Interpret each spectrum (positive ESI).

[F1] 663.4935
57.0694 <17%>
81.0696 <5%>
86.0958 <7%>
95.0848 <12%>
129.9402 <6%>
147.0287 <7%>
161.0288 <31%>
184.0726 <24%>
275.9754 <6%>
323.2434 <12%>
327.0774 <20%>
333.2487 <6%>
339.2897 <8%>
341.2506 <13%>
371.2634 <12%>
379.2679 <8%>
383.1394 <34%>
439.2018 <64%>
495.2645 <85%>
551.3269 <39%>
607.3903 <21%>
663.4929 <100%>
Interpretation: Ion formula probably C41H68NaO5+. This scan alone may not settle the call. Much of the strong signal is not assigned to this ion. RT = 16.6 min

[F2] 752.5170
55.0538 <4%>
57.0694 <9%> [C4H9+]
67.0536 <14%> [C5H7+]
69.0692 <5%> [C5H9+]
71.0723 <5%>
71.0849 <6%> [C5H11+]
79.0535 <5%> [C6H7+]
81.0691 <14%> [C6H9+]
83.0847 <4%>
85.1004 <4%> [C6H13+]
86.0956 <39%> [C5H12N+]
91.0533 <4%> [C7H7+]
93.0690 <6%> [C7H9+]
95.0847 <14%> [C7H11+]
105.0690 <3%>
107.0846 <3%>
109.1003 <6%> [C8H13+]
119.0845 <3%>
121.1002 <3%>
146.9807 <100%> [C2H5NaO4P+]
184.0723 <4%>
266.2826 <3%>
364.2600 <4%>
389.3038 <15%>
547.4706 <12%> [C38H61NO+•]
569.4521 <30%>
628.5904 <5%>
693.4429 <7%> [C37H67NaO8P+ (C3H9N lost)]
Interpretation: Tentatively the lipid PC 32:2 (C40H76NO8P, [M+Na]+). Confidence 0.68. RT = 16.6 min

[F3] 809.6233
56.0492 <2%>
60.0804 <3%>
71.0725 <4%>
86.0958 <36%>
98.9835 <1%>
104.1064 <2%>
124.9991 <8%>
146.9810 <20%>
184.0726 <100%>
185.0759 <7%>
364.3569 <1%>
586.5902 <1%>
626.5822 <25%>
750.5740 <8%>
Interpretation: Ion formula probably C47H87NO7P+. RT = 16.6 min

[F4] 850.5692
60.0803 <4%>
86.0957 <29%> [C5H12N+]
95.0843 <2%>
124.9988 <7%>
162.9552 <14%> [C2H5KO4P+]
184.0725 <100%>
185.0757 <6%>
791.5033 <3%>
Interpretation: Tentatively the lipid PC 38:3 (C46H86NO8P, [M+K]+). Another ion of the same compound would help confirm this. Confidence 0.64. RT = 16.9 min

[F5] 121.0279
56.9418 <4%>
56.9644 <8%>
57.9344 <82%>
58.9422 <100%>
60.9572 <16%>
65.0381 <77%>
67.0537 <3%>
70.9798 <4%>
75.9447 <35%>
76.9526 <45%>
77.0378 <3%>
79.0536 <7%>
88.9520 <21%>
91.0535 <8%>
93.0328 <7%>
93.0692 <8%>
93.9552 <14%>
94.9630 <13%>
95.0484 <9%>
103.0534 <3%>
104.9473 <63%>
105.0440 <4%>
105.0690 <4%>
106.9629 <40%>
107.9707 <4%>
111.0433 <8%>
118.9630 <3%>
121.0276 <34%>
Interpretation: Ion formula probably C7H5O2+. Much of the strong signal is not assigned to this ion. RT = 16.8 min

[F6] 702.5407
57.0331 <6%> [C3H5O+]
67.0539 <5%> [C5H7+]
69.0693 <7%> [C5H9+]
71.0850 <6%> [C5H11+]
81.0693 <9%> [C6H9+]
83.0852 <9%> [C6H11+]
86.0959 <16%> [C5H12N+]
95.0209 <4%>
95.0851 <9%> [C7H11+]
97.1005 <5%> [C7H13+]
109.1000 <8%> [C8H13+]
124.9984 <8%> [C2H6O4P+]
184.0725 <100%> [C5H15NO4P+]
202.0943 <4%>
266.2834 <9%> [C18H36N+]
267.2868 <5%>
339.2878 <22%> [C21H39O3+]
340.2920 <33%>
341.2952 <26%>
366.2628 <5%>
477.9060 <5%>
509.1764 <5%>
Interpretation: Ion formula probably C39H77NO7P+. Class: Glycerophospholipids. Confidence 0.75. RT = 16.5 min

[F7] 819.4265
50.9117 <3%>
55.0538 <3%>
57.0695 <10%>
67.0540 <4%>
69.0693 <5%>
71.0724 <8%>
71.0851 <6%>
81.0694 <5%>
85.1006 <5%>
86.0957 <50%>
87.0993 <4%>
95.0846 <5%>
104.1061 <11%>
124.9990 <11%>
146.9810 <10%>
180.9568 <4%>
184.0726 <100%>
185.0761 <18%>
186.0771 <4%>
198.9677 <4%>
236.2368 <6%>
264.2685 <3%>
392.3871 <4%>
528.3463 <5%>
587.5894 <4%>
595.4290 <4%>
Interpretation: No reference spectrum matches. No confident formula. Low-mass fragments fit 104.1061 C5H14NO+, 95.0846 C7H11+, 86.0957 C5H12N+, 85.1006 C6H13+, 71.0851 C5H11+, 57.0695 C4H9+. RT = 16.9 min

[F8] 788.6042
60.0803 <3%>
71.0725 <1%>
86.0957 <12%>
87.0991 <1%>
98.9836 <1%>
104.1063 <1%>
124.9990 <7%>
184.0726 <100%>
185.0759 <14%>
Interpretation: Ion formula probably C44H85NO8P+. What was isolated is the M+2 isotope of that ion. Confidence 0.52. RT = 16.6 min

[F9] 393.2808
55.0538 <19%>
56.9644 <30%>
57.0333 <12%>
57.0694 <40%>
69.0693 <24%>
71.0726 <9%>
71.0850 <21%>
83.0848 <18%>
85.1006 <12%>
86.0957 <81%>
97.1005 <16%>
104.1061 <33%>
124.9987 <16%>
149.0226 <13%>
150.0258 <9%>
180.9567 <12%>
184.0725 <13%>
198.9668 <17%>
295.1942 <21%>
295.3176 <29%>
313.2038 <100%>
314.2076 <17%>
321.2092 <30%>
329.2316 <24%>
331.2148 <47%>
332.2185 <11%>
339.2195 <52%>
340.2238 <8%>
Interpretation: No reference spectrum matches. No confident formula. Low-mass fragments fit 104.1061 C5H14NO+, 97.1005 C7H13+, 86.0957 C5H12N+, 85.1006 C6H13+, 83.0848 C6H11+, 71.0850 C5H11+, 69.0693 C5H9+, 57.0694 C4H9+, 57.0333 C3H5O+, 55.0538 C4H7+. RT = 16.8 min

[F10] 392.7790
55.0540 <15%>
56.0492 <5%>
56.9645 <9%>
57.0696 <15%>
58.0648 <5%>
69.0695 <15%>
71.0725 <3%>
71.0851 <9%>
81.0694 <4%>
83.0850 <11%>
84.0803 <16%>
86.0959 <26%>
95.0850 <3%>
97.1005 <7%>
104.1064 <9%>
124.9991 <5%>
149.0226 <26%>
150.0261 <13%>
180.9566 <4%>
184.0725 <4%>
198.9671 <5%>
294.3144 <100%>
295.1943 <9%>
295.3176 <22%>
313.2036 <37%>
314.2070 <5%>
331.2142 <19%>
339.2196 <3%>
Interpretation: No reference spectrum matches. No confident formula. Low-mass fragments fit 104.1064 C5H14NO+, 97.1005 C7H13+, 86.0959 C5H12N+, 84.0803 C5H10N+, 83.0850 C6H11+, 71.0851 C5H11+, 69.0695 C5H9+, 58.0648 C3H8N+, 57.0696 C4H9+, 55.0540 C4H7+. RT = 16.7 min

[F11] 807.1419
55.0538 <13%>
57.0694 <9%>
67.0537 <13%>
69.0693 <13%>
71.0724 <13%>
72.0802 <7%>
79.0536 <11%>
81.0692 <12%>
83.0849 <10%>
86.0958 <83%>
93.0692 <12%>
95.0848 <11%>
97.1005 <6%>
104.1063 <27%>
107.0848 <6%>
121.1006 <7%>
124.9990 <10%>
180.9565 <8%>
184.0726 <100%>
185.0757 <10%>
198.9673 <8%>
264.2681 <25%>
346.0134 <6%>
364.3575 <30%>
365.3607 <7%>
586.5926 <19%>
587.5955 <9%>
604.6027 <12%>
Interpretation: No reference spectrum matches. No confident formula. Low-mass fragments fit 121.1006 C9H13+, 107.0848 C8H11+, 104.1063 C5H14NO+, 97.1005 C7H13+, 95.0848 C7H11+, 93.0692 C7H9+, 86.0958 C5H12N+, 83.0849 C6H11+, 81.0692 C6H9+, 79.0536 C6H7+, 72.0802 C4H10N+, 69.0693 C5H9+, 67.0537 C5H7+, 57.0694 C4H9+, 55.0538 C4H7+. RT = 16.5 min

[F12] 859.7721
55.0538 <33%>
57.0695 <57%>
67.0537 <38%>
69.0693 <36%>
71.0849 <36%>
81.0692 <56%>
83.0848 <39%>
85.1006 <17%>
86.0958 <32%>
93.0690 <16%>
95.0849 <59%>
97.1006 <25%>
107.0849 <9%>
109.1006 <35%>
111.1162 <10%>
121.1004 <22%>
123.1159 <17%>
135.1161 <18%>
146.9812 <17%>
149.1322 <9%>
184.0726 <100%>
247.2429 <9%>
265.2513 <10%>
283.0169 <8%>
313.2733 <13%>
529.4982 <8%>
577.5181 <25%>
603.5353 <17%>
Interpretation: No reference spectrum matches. No confident formula. Low-mass fragments fit 135.1161 C10H15+, 123.1159 C9H15+, 121.1004 C9H13+, 111.1162 C8H15+, 109.1006 C8H13+, 107.0849 C8H11+, 97.1006 C7H13+, 95.0849 C7H11+, 93.0690 C7H9+, 86.0958 C5H12N+, 85.1006 C6H13+, 83.0848 C6H11+, 81.0692 C6H9+, 71.0849 C5H11+, 69.0693 C5H9+, 67.0537 C5H7+, 57.0695 C4H9+, 55.0538 C4H7+. RT = 16.7 min

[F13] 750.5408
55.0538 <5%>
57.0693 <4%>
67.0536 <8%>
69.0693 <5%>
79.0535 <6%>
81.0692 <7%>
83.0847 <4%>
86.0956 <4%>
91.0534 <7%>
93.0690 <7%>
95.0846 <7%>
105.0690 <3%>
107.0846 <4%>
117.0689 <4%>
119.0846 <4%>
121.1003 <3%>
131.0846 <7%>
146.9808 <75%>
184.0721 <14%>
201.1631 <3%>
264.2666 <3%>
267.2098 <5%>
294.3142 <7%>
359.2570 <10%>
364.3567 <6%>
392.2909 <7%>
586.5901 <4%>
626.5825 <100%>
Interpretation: Ion formula probably C41H78NNaO7P+. This scan alone may not settle the call. RT = 16.5 min

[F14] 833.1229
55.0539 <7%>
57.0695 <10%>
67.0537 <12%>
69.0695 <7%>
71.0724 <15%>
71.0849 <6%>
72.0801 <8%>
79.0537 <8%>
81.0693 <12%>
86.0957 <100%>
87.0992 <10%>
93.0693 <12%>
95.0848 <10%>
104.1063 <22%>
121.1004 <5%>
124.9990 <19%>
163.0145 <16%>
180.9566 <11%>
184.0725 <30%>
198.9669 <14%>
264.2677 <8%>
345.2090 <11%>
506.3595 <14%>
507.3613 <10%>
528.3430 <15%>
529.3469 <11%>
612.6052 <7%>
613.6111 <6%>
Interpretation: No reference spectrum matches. No confident formula. Low-mass fragments fit 121.1004 C9H13+, 104.1063 C5H14NO+, 95.0848 C7H11+, 93.0693 C7H9+, 86.0957 C5H12N+, 81.0693 C6H9+, 79.0537 C6H7+, 72.0801 C4H10N+, 71.0849 C5H11+, 69.0695 C5H9+, 67.0537 C5H7+, 57.0695 C4H9+, 55.0539 C4H7+. RT = 16.8 min

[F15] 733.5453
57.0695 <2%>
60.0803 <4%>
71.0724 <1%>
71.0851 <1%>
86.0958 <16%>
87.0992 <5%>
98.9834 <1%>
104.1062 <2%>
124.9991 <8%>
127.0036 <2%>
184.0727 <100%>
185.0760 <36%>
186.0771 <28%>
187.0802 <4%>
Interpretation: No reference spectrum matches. Tentative formulas, best first: C39H78N2O8P+, score 0.17. Low-mass fragments fit 86.0958 C5H12N+. RT = 16.6 min

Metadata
Species: Homo sapiens
Instrument: Orbitrap Fusion Lumos
Group: suite 3 material C
Extract: cold ethanol protein precipitation
Material: plasma (NIST RM 8231 suite)
Method: C18 HSS T3, positive mode
Title: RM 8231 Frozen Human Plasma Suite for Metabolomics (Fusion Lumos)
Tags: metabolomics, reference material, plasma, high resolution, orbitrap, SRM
